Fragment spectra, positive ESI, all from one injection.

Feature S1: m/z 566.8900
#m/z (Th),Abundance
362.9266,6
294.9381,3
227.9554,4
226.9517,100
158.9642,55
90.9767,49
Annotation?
Reads as inorganic or metal-containing ion. tR 12.1 min.

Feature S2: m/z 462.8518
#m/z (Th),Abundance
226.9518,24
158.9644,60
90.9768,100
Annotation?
Probably not a sample metabolite as such: salt cluster ion, C4H8O10Cl2Na6K+. tR 12.1 min.

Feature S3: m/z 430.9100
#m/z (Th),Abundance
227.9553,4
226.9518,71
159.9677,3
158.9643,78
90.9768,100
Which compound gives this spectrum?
Reads as inorganic or metal-containing ion. tR 12.1 min.

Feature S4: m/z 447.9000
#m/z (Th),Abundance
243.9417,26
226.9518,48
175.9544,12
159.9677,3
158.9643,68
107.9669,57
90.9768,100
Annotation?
Reads as inorganic or metal-containing ion. tR 12.1 min.

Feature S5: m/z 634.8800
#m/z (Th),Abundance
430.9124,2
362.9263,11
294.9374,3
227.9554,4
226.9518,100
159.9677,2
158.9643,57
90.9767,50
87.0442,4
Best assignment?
Reads as inorganic or metal-containing ion. tR 12.1 min.

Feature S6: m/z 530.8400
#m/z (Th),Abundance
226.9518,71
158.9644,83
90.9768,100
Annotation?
Probably not a sample metabolite as such: salt cluster ion, C5H9O12Cl2Na7K+. tR 12.1 min.

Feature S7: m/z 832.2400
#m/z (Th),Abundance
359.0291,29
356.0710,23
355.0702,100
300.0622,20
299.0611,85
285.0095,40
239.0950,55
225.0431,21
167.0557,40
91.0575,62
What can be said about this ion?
Reads as siloxane background ion. tR 12.1 min.

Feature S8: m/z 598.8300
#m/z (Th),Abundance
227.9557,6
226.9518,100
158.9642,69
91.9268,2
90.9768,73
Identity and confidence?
Reads as inorganic or metal-containing ion. tR 12.2 min.

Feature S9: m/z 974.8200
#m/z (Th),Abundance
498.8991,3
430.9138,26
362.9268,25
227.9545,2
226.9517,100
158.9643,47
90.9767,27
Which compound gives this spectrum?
Probably not a sample metabolite as such: salt cluster ion, C14H10O24F6Na13+. tR 12.2 min.

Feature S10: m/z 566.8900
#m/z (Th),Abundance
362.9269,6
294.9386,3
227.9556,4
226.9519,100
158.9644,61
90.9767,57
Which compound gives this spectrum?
Reads as inorganic or metal-containing ion. tR 12.2 min.

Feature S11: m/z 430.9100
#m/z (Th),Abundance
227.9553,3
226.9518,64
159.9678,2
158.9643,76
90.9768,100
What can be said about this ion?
Reads as inorganic or metal-containing ion. tR 12.2 min.

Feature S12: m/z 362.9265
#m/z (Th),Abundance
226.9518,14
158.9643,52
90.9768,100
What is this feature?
Probably not a sample metabolite as such: salt cluster ion, C5H5O10Na6+. tR 12.2 min.

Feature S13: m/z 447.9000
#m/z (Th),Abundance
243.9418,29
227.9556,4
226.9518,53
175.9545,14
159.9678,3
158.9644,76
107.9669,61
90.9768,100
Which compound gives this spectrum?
Reads as inorganic or metal-containing ion. tR 12.2 min.

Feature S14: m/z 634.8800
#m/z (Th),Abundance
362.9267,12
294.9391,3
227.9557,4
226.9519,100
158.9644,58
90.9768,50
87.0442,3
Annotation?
Reads as inorganic or metal-containing ion. tR 12.2 min.

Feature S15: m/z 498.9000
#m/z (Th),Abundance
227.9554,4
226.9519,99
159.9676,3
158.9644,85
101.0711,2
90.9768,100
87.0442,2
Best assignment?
Probably not a sample metabolite as such: salt cluster ion, C7H3O10F6Na6+. tR 12.2 min.

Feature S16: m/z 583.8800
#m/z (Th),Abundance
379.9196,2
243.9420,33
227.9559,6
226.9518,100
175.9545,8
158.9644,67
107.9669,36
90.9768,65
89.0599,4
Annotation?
Reads as inorganic or metal-containing ion. tR 12.2 min.

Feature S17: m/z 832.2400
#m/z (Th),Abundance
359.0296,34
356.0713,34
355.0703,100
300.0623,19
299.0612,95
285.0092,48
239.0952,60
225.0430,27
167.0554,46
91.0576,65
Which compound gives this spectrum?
Reads as siloxane background ion. tR 12.3 min.

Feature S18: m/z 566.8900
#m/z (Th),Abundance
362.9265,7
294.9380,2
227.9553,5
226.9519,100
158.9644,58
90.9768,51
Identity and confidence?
Reads as inorganic or metal-containing ion. tR 12.3 min.

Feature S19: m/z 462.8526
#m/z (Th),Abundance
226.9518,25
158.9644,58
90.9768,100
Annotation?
Probably not a sample metabolite as such: salt cluster ion, C4H8O10Cl2Na6K+. tR 12.3 min.

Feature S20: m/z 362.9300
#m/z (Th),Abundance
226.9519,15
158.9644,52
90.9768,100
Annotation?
Probably not a sample metabolite as such: salt cluster ion, C2H9O10SNa6+. tR 12.3 min.

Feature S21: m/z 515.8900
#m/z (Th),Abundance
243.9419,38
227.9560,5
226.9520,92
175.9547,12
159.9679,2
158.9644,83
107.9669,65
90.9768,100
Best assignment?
Reads as inorganic or metal-containing ion. tR 12.3 min.

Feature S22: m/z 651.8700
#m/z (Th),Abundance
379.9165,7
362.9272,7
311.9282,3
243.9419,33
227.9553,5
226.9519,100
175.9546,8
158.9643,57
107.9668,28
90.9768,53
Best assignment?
Reads as inorganic or metal-containing ion. tR 12.3 min.

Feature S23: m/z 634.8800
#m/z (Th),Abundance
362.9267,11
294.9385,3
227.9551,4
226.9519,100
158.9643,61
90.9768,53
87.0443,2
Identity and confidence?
Reads as inorganic or metal-containing ion. tR 12.3 min.

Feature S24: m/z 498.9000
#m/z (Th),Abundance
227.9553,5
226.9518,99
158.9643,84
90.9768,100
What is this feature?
Probably not a sample metabolite as such: salt cluster ion, C7H3O10F6Na6+. tR 12.3 min.

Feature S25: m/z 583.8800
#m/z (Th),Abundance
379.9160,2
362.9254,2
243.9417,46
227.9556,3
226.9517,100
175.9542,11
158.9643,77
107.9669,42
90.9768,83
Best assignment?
Reads as inorganic or metal-containing ion. tR 12.4 min.

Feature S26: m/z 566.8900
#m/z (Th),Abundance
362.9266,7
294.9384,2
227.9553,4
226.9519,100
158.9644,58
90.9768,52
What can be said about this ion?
Reads as inorganic or metal-containing ion. tR 12.4 min.

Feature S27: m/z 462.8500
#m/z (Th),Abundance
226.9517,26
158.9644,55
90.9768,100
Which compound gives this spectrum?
Probably not a sample metabolite as such: salt cluster ion, C4H8O10Cl2Na6K+. tR 12.4 min.

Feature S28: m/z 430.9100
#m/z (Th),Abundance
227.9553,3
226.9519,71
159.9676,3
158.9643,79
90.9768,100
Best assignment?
Reads as inorganic or metal-containing ion. tR 12.4 min.

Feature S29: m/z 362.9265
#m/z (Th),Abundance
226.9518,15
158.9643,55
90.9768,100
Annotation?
Probably not a sample metabolite as such: salt cluster ion, C5H5O10Na6+. tR 12.4 min.

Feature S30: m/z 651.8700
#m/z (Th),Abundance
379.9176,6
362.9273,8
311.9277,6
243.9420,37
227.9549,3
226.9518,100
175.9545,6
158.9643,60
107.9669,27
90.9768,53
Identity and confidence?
Reads as inorganic or metal-containing ion. tR 12.4 min.

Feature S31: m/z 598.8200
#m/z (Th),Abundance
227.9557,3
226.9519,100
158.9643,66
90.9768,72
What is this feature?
Reads as inorganic or metal-containing ion. tR 12.4 min.

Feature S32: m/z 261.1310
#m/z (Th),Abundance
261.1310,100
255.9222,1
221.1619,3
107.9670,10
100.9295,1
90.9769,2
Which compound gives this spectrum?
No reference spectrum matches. Tentative formulas, best first: C16H21OS+ (38% of fragment height). tR 12.4 min.

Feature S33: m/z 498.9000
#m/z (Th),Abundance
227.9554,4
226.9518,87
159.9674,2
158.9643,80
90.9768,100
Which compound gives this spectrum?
Probably not a sample metabolite as such: salt cluster ion, C7H3O10F6Na6+. tR 12.4 min.

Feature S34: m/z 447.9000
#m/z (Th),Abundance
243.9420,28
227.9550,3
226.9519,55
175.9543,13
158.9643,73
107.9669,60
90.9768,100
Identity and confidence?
Reads as inorganic or metal-containing ion. tR 12.4 min.

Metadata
Mass spectrometer: Q Exactive
Study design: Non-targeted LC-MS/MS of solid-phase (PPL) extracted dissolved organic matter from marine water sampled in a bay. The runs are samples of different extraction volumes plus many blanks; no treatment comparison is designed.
Run type: blank
Method: positive mode
Project: Marine DOM Hawaii K-Bay Survey
